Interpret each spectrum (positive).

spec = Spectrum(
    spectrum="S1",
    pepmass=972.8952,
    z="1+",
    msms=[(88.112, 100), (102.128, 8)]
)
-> Best ion formula, uncertain: C62H118NO6+. Retention 1052 s. CE 25.

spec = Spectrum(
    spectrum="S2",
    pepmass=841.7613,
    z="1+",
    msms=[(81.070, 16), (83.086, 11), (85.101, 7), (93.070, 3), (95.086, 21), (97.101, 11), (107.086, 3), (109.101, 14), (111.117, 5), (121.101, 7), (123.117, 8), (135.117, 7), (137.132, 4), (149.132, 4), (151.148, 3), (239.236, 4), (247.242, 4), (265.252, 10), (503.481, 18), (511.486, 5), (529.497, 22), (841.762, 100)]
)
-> Best ion formula, uncertain: C55H101O5+. Another ion of the same compound would help confirm this. Retention 1054 s. CE 25.
Peaks:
841.762 = precursor
529.497 = C36H65O2+
503.481 = C34H63O2+
265.252 = C18H33O+
247.242 = C18H31+
239.236 = C16H31O+
151.148 = C11H19+
149.132 = C11H17+
137.132 = C10H17+
135.117 = C10H15+
123.117 = C9H15+
121.101 = C9H13+
111.117 = C8H15+
109.101 = C8H13+
107.086 = C8H11+
97.101 = C7H13+
95.086 = C7H11+
93.070 = C7H9+
85.101 = C6H13+
83.086 = C6H11+
81.070 = C6H9+

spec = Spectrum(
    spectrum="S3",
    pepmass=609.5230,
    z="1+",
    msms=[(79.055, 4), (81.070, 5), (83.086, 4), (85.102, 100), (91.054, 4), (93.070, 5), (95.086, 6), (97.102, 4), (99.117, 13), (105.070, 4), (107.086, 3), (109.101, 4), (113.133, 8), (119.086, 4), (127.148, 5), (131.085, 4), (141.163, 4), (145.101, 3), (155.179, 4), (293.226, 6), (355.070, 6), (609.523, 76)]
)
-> Small ions: 127.148 C9H19+, 113.133 C8H17+, 99.117 C7H15+, 95.086 C7H11+, 85.102 C6H13+, 81.070 C6H9+. No formula scored well. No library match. Retention 1050 s. CE 25.

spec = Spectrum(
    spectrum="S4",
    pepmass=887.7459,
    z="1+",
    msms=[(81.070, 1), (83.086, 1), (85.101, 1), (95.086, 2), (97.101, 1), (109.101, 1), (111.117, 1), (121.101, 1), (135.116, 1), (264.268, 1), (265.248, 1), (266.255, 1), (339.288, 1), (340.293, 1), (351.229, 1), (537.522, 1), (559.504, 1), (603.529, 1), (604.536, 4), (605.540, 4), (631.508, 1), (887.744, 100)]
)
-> Small ions: 135.116 C10H15+, 121.101 C9H13+, 111.117 C8H15+, 109.101 C8H13+, 97.101 C7H13+, 95.086 C7H11+, 85.101 C6H13+, 83.086 C6H11+, 81.070 C6H9+. No formula scored well. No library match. Retention 1052 s. CE 25.

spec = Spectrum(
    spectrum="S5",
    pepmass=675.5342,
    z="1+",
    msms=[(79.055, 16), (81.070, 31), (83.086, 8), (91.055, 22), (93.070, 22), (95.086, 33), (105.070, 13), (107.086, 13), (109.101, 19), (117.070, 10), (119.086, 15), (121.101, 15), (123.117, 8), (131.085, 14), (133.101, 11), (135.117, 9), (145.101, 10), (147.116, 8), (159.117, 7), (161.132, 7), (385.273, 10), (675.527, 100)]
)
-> Small ions: 161.132 C12H17+, 159.117 C12H15+, 147.116 C11H15+, 145.101 C11H13+, 135.117 C10H15+, 133.101 C10H13+, 131.085 C10H11+, 123.117 C9H15+, 121.101 C9H13+, 119.086 C9H11+, 117.070 C9H9+, 109.101 C8H13+, 107.086 C8H11+, 105.070 C8H9+, 95.086 C7H11+, 93.070 C7H9+, 91.055 C7H7+, 83.086 C6H11+, 81.070 C6H9+, 79.055 C6H7+. No formula scored well. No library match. Retention 1050 s. CE 25.

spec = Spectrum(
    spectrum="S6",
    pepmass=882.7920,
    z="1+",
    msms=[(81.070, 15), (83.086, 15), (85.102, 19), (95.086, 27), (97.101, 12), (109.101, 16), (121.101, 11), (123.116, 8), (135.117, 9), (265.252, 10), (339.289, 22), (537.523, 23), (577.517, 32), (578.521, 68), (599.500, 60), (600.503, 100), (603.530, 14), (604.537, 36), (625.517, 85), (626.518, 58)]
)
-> Small ions: 135.117 C10H15+, 123.116 C9H15+, 121.101 C9H13+, 109.101 C8H13+, 97.101 C7H13+, 95.086 C7H11+, 85.102 C6H13+, 83.086 C6H11+, 81.070 C6H9+. No formula scored well. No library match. The spectrum may be mixed. Retention 1054 s. CE 25.

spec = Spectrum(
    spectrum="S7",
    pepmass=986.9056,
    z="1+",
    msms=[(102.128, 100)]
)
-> Best ion formula, uncertain: C63H120NO6+. Class: Glycerolipids. Retention 1054 s. CE 25.

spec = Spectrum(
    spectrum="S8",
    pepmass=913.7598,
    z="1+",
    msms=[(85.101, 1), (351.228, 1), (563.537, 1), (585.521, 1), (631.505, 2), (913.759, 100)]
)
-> Best ion formula, uncertain: C59H102NaO5+. Another ion of the same compound would help confirm this. Retention 1052 s. CE 25.
Peaks:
913.759 = precursor
631.505 = C41H68NaO3+
585.521 = C37H70NaO3+
563.537 = C35H72NaO3+
85.101 = C6H13+

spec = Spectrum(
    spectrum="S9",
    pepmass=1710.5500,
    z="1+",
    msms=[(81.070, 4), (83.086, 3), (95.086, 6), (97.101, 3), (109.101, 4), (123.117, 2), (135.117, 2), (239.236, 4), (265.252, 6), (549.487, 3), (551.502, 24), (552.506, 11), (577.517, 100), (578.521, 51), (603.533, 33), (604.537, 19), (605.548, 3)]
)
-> Best ion formula, uncertain: C112H205O10+. Another ion of the same compound would help confirm this. Much of the strong signal is not assigned to this ion. Retention 1054 s. CE 25.

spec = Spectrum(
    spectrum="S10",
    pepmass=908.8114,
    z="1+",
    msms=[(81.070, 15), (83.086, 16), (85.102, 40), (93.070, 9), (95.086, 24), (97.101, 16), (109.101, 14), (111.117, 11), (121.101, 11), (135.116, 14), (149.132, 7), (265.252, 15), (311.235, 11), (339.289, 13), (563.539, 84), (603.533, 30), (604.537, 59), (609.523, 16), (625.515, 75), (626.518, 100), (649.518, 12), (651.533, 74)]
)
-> Small ions: 149.132 C11H17+, 121.101 C9H13+, 111.117 C8H15+, 109.101 C8H13+, 97.101 C7H13+, 95.086 C7H11+, 93.070 C7H9+, 85.102 C6H13+, 83.086 C6H11+, 81.070 C6H9+. No formula scored well. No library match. Retention 1053 s. CE 25.

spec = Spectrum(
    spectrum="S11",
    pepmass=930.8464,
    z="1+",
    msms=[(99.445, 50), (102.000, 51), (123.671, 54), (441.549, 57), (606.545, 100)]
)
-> Best ion formula, uncertain: C59H112NO6+. This scan alone may not settle the call. Retention 1051 s. CE 25.

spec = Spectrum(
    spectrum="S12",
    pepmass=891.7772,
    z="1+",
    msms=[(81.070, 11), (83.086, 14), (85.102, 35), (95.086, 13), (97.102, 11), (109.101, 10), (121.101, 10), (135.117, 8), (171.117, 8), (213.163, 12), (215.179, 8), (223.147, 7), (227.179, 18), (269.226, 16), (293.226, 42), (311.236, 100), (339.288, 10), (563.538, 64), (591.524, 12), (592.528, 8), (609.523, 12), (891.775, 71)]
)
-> Small ions: 171.117 C13H15+, 135.117 C10H15+, 121.101 C9H13+, 109.101 C8H13+, 97.102 C7H13+, 95.086 C7H11+, 85.102 C6H13+, 83.086 C6H11+, 81.070 C6H9+. No formula scored well. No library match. Retention 1052 s. CE 25.

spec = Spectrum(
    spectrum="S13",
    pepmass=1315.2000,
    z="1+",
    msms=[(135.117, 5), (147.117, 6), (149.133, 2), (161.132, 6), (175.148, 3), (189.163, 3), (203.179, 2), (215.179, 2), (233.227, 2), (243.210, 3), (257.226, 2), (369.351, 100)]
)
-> Likely the lipid CE 18:2 (C45H76O2, [2M+NH4]+). Another ion of the same compound would help confirm this. Retention 1051 s. CE 25.
Peaks:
369.351 = C27H45+
161.132 = C12H17+
147.117 = C11H15+
135.117 = C10H15+

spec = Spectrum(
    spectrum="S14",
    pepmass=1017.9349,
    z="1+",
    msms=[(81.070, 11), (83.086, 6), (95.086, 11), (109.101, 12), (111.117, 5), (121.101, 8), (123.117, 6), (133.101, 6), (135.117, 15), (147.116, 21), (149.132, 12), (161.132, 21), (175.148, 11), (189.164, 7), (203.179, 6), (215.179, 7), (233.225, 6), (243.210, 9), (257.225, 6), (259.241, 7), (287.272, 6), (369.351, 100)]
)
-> Small ions: 161.132 C12H17+, 149.132 C11H17+, 147.116 C11H15+, 135.117 C10H15+, 133.101 C10H13+, 123.117 C9H15+, 121.101 C9H13+, 111.117 C8H15+, 109.101 C8H13+, 95.086 C7H11+, 83.086 C6H11+, 81.070 C6H9+. No formula scored well. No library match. Retention 1051 s. CE 25.

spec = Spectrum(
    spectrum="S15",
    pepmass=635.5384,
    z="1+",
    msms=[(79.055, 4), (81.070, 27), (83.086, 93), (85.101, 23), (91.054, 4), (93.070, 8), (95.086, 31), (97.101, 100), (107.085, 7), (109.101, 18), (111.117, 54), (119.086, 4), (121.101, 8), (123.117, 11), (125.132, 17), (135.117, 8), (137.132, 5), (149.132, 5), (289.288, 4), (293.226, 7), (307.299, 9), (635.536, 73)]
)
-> Best ion formula, uncertain: C43H71O3+. Another ion of the same compound would help confirm this. Retention 1051 s. CE 25.
Peaks:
635.536 = precursor
307.299 = C21H39O+
293.226 = C22H29+
149.132 = C11H17+
137.132 = C10H17+
135.117 = C10H15+
125.132 = C9H17+
123.117 = C9H15+
121.101 = C9H13+
119.086 = C9H11+
111.117 = C8H15+
109.101 = C8H13+
107.085 = C8H11+
97.101 = C7H13+
95.086 = C7H11+
93.070 = C7H9+
85.101 = C6H13+
83.086 = C6H11+
81.070 = C6H9+
79.055 = C6H7+

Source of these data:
Sample origin: Homo sapiens
Mass spectrometer: ABI Sciex 6600 TripleTOF
Study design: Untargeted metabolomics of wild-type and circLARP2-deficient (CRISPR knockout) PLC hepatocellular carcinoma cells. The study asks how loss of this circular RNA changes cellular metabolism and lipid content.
Genotype: wild type
Strain: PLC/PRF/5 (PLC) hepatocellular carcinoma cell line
Material: Cultured cells
Run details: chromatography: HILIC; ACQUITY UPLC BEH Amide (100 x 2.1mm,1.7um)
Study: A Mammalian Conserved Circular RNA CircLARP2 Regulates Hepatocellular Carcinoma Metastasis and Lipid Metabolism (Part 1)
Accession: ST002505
